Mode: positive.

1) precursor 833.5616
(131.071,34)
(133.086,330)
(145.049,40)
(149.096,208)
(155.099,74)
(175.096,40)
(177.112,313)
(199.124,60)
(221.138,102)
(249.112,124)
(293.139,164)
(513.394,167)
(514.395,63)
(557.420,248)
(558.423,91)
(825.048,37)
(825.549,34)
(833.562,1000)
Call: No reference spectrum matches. No confident formula. Fragments with one fitting formula: 131.071 C6H11O3+. Observed at 12.5 min.

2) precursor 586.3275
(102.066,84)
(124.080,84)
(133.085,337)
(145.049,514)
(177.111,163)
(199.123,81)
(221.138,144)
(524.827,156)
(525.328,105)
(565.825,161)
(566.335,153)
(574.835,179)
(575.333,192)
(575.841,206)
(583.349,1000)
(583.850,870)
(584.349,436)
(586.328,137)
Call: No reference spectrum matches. No confident formula. Fragments with one fitting formula: 102.066 C3H8N3O+. Observed at 5.1 min.

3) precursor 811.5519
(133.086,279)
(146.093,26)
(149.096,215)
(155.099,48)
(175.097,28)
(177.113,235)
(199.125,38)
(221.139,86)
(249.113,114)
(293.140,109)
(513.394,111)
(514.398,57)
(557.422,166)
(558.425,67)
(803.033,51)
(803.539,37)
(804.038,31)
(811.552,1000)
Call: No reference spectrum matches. No confident formula. Fragments with one fitting formula: 149.096 C10H13O+. Observed at 12.5 min.

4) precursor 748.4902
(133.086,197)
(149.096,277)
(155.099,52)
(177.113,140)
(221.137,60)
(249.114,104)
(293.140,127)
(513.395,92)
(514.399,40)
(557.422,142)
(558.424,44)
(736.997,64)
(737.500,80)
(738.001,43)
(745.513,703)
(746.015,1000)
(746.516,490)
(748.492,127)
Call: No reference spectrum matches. No confident formula. Fragments with one fitting formula: 149.096 C10H13O+. Observed at 12.6 min.

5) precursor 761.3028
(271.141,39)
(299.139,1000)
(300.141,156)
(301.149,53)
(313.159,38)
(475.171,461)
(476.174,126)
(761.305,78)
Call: Tentatively Bilirubin glucuronide, C=CC1=C(C)C(=Cc2[nH]c(Cc3[nH]c(C=C4NC(=O)C(C)=C4C=C)c(C)c3CCC(=O)O)c(CCC(=O)OC3OC(C(=O)O)C(O)C(O)C3O)c2C)NC1=O or a related isomer (C39H44N4O12, [M+H]+). Class: Tetrapyrroles and derivatives. Observed at 6.8 min.
Chance of each structure for C39H44N4O12 [M+H]+: Bilirubin glucuronide, C=CC1=C(C)C(=Cc2[nH]c(Cc3[nH]c(C=C4NC(=O)C(C)=C4C=C)c(C)c3CCC(=O)O)c(CCC(=O)OC3OC(C(=O)O)C(O)C(O)C3O)c2C)NC1=O: 23%; mono(glucosyluronic acid)bilirubin, C=CC1=C(C)C(=Cc2[nH]c(Cc3[nH]c(C=C4NC(=O)C(C)=C4C=C)c(C)c3CCC(=O)OC3OC(C(=O)O)C(O)C(O)C3O)c(CCC(=O)O)c2C)NC1=O: 21%; C=CC1=C(C)C(=Cc2[nH]c(Cc3[nH]c(C=C4NC(=O)C(C)=C4C=C)c(C)c3CCC(=O)O)c(CCC(=O)OC3C(O)C(O)OC(C(=O)O)C3O)c2C)NC1=O: 3%; C=CC1=C(C)C(=Cc2[nH]c(Cc3[nH]c(C=C4NC(=O)C(C)=C4C=C)c(C)c3CCC(=O)O)c(CCC(=O)OC3C(O)OC(C(=O)O)C(O)C3O)c2C)NC1=O: 3%; something else: 50%
Peak assignments: 299.139 = C17H19N2O3+; 475.171 = C23H27N2O9+; 761.305 = precursor

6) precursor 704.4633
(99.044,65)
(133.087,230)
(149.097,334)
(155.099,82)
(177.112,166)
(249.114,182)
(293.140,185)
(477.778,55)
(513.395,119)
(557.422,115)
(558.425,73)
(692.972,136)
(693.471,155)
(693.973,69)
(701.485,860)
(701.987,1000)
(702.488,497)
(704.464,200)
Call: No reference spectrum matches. No confident formula. Fragments with one fitting formula: 149.097 C10H13O+, 99.044 C5H7O2+. Observed at 12.6 min.

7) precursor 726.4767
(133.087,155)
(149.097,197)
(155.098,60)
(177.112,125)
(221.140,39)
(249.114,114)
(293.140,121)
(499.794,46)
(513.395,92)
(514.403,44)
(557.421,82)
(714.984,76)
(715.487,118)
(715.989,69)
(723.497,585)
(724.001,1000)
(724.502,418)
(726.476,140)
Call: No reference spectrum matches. No confident formula. Fragments with one fitting formula: 149.097 C10H13O+. Observed at 12.6 min.

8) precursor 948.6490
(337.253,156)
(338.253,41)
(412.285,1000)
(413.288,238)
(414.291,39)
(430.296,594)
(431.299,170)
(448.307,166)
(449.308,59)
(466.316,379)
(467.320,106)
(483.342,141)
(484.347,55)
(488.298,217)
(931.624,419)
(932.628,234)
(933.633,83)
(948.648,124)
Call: Tentatively glycocholic acid, CC(CCC(=O)NCC(=O)O)C1CCC2C3C(O)CC4CC(O)CCC4(C)C3CC(O)C12C or a related isomer (C26H43NO6, [2M+NH4]+). Class: Steroids and steroid derivatives. This ion alone may not settle the call. Observed at 5.9 min.
Peak assignments: 337.253 = C24H33O+; 338.253 = C16H36NO6+; 412.285 = C26H38NO3+; 430.296 = C26H40NO4+; 448.307 = C26H42NO5+; 466.316 = C26H44NO6+; 483.342 = C26H47N2O6+; 931.624 = C52H87N2O12+ (loss of NH3); 932.628 = C52H88N2O12+•; 948.648 = precursor

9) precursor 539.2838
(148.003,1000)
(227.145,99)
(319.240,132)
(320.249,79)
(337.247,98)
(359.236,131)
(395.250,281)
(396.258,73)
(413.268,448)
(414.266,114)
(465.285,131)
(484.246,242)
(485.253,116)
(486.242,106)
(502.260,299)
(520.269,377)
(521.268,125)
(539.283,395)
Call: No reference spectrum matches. No confident formula. Precursor loses 3 H2O to 485.253, C2H2O3 to 465.285. Observed at 5.5 min.

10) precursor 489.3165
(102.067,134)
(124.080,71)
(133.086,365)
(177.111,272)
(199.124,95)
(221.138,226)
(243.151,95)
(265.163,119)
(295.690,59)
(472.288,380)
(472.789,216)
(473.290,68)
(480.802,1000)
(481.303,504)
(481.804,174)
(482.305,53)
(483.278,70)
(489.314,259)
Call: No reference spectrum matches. No confident formula. Precursor loses NH3 to 472.288. Observed at 4.7 min.

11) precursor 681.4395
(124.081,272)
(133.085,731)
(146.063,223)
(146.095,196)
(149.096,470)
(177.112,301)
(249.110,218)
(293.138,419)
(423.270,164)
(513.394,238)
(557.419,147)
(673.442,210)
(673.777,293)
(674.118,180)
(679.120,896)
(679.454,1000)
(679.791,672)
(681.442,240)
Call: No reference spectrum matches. No confident formula. Observed at 12.3 min.

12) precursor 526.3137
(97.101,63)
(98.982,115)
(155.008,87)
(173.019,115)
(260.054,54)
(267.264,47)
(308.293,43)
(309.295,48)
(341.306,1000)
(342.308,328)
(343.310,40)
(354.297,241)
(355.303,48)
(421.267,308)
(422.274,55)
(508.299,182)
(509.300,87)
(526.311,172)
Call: Ion formula probably C24H49NO9P+. This spectrum alone may not be enough to confirm it. Observed at 8.5 min.

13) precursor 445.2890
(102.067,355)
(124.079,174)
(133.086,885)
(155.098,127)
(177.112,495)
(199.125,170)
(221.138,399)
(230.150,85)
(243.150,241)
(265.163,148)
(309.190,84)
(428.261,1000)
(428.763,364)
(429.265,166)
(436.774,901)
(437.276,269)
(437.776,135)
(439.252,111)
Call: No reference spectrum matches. No confident formula. Precursor loses NH3 to 428.261. Observed at 4.6 min.

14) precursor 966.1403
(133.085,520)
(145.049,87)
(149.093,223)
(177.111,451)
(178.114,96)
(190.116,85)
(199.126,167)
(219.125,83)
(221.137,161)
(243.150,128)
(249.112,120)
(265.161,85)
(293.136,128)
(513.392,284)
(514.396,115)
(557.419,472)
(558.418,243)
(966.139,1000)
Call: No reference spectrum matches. No confident formula. Observed at 12.3 min.

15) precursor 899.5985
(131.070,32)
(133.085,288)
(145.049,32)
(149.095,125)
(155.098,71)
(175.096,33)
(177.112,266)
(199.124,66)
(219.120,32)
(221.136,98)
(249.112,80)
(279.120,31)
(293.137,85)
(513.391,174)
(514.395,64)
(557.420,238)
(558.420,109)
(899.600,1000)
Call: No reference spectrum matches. No confident formula. Fragments with one fitting formula: 131.070 C6H11O3+. Observed at 12.4 min.

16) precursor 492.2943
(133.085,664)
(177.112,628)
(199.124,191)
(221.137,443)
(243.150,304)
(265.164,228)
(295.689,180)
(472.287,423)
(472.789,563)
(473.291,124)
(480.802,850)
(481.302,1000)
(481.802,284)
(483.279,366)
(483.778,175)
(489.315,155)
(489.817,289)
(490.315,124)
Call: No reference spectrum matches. No confident formula. Precursor loses HF to 472.287. Observed at 4.7 min.

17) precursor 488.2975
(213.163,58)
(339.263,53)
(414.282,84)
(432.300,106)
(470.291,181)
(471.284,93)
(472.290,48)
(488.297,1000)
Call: The ion is C26H43NNaO6+. A better scan would help confirm this. Observed at 5.9 min.

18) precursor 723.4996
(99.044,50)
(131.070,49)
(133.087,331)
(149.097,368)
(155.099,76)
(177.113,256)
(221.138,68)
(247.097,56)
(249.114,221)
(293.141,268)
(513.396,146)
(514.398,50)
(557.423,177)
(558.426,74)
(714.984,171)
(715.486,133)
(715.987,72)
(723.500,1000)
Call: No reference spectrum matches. No confident formula. Fragments with one fitting formula: 149.097 C10H13O+, 131.070 C6H11O3+, 99.044 C5H7O2+. Observed at 12.6 min.

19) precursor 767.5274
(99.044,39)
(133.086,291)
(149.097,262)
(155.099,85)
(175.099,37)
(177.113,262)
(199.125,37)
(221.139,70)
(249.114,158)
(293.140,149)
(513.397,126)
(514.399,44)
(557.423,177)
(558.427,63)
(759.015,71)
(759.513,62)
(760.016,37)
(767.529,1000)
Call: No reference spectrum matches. No confident formula. Observed at 12.5 min.

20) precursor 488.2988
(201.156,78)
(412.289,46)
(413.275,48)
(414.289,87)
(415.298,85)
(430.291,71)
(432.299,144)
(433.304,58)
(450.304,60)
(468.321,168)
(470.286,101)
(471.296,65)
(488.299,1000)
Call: Ion formula probably C26H43NNaO6+. Observed at 5.9 min.

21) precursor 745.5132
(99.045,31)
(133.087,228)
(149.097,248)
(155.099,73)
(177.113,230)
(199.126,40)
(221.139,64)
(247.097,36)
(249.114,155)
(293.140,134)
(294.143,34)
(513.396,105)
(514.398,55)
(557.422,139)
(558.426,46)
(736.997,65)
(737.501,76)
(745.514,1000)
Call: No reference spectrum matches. No confident formula. Fragments with one fitting formula: 149.097 C10H13O+, 99.045 C5H7O2+. Observed at 12.6 min.

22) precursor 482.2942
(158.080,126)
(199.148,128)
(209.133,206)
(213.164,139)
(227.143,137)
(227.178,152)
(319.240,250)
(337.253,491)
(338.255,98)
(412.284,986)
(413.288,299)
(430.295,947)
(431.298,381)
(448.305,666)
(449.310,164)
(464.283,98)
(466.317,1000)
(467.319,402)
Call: Ion formula probably C26H44NO5S+. Observed at 5.9 min.
Chance of each structure for C26H43NO5S [M+H]+: CC(CCC(=O)NCC(=O)S)C1CCC2C3C(O)CC4CC(O)CCC4(C)C3CC(O)C12C: 8%; CC(CCC(=O)NCC(=O)O)C1CCC2C3C(O)CC4CC(S)CCC4(C)C3CC(O)C12C (in silico): 3%; something else: 89%
Peak assignments: 158.080 = C7H12NO3+; 199.148 = C15H19+; 209.133 = C16H17+; 213.164 = C16H21+; 227.143 = C16H19O+; 227.178 = C17H23+; 319.240 = C24H31+; 337.253 = C24H33O+; 412.284 = C26H38NO3+ (loss of H6O2S); 430.295 = C26H40NO4+ (loss of H4OS); 448.305 = C26H42NO5+ (loss of H2S); 464.283 = C26H42NO4S+ (loss of H2O)

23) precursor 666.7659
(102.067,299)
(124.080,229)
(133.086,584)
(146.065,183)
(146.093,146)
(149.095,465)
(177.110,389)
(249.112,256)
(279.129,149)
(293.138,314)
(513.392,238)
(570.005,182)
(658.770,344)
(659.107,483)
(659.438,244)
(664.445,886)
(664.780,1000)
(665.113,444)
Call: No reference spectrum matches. No confident formula. Observed at 12.3 min.

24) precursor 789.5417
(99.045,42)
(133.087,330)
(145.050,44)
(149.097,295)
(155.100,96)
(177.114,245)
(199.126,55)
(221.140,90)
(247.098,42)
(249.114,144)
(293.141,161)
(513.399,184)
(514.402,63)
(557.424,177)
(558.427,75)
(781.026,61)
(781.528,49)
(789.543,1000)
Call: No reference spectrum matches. No confident formula. Fragments with one fitting formula: 99.045 C5H7O2+. Observed at 12.5 min.

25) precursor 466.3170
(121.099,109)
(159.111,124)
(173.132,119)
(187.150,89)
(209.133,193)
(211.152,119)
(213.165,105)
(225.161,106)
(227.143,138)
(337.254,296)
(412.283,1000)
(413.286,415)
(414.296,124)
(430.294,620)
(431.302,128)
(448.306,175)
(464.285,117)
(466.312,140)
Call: [M+H]+ of C26H43NO6; best candidate, uncertain: glycocholic acid, CC(CCC(=O)NCC(=O)O)C1CCC2C3C(O)CC4CC(O)CCC4(C)C3CC(O)C12C. Class: Steroids and steroid derivatives. Observed at 6.0 min.
Chance of each structure for C26H43NO6 [M+H]+: glycocholic acid, CC(CCC(=O)NCC(=O)O)C1CCC2C3C(O)CC4CC(O)CCC4(C)C3CC(O)C12C: 52%; something else: 48%
Peak assignments: 173.132 = C13H17+; 209.133 = C16H17+; 213.165 = C16H21+; 227.143 = C16H19O+; 337.254 = C24H33O+; 412.283 = C26H38NO3+ (loss of 3 H2O); 430.294 = C26H40NO4+ (loss of 2 H2O); 431.302 = C26H41NO4+•; 448.306 = C26H42NO5+ (loss of H2O); 466.312 = precursor

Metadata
Organism or sample type: Homo sapiens
Instrument: maXis
Study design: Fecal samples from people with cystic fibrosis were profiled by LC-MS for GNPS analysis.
Material: feces
Clinical group: cystic fibrosis
Data set: CF Fecal study
